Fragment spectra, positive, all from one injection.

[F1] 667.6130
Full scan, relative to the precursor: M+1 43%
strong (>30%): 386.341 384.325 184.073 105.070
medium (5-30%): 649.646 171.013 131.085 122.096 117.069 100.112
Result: Formula candidates: C44H79N2O2+ (70% of fragment height). Under C44H79N2O2+: assigned ions: 386.341 C26H44NO+, 384.325 C26H42NO+, 131.085 C10H11+, 122.096 C8H12N+, 117.069 C9H9+, 105.070 C8H9+, 100.112 C6H14N+. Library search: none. Retention 11.2 min.

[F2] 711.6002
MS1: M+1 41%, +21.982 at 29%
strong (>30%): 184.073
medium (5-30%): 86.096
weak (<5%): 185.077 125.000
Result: Fragments with one fitting formula: 86.096 C5H12N+. Formula candidates: C38H84N2O7P+ (100% of fragment height). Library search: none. Retention 11.2 min.

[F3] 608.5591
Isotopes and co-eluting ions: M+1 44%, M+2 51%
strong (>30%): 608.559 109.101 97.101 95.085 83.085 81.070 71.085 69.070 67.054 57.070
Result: Formula candidates: C38H74NO4+ (100% of fragment height). Under C38H74NO4+: main product ions: 109.101 C8H13+, 97.101 C7H13+, 95.085 C7H11+, 83.085 C6H11+, 81.070 C6H9+, 71.085 C5H11+, 69.070 C5H9+, 67.054 C5H7+, 57.070 C4H9+. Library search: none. Retention 11.2 min.

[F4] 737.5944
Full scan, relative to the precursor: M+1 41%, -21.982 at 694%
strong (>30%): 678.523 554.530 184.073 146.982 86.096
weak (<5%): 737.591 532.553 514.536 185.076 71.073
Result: Best ion formula, uncertain: C41H83N2NaO5P+. Confidence 0.58. Retention 11.2 min.
Fragment ions: m/z 86.096 C5H12N+ | m/z 146.982 C2H5NaO4P+ | m/z 554.530 C38H68NO+ | m/z 737.591 precursor

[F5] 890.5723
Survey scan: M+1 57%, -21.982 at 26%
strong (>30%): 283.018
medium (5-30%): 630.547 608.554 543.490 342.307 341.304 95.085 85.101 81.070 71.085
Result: Fragments with one fitting formula: 95.085 C7H11+, 85.101 C6H13+, 81.070 C6H9+, 71.085 C5H11+. Formula: undetermined. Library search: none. Retention 11.3 min.

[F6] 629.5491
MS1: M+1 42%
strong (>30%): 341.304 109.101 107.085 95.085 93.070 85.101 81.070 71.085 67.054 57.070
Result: Best ion formula, uncertain: C41H73O4+. Confidence 0.74. Retention 11.3 min.
Fragment ions: m/z 57.070 C4H9+ | m/z 67.054 C5H7+ | m/z 71.085 C5H11+ | m/z 81.070 C6H9+ | m/z 85.101 C6H13+ | m/z 93.070 C7H9+ | m/z 95.085 C7H11+ | m/z 107.085 C8H11+ | m/z 109.101 C8H13+ | m/z 341.304 C21H41O3+

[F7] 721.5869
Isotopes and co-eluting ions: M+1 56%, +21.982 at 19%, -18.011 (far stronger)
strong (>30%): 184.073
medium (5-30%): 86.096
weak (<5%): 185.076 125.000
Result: C39H82N2O7P+; most likely C39H81N2O7P as [M+H]+. No structure assigned. Confidence 0.74. Retention 11.3 min.
Fragment ions: m/z 86.096 C5H12N+ | m/z 184.073 C5H15NO4P+

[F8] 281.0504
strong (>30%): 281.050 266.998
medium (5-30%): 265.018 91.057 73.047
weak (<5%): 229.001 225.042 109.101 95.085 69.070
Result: Reads as siloxane background ion. Confidence 0.95. Retention 11.4 min.

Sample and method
Organism: Homo sapiens
Acquired on: Thermo Q Exactive Orbitrap
Preparation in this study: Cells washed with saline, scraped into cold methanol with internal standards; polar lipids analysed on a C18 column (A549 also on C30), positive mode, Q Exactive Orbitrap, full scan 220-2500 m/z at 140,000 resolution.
Material: lung cancer cells
Strain: A549
Method: reversed phase C18, positive mode
Time: 24 hours
Genotype: wild type
Study: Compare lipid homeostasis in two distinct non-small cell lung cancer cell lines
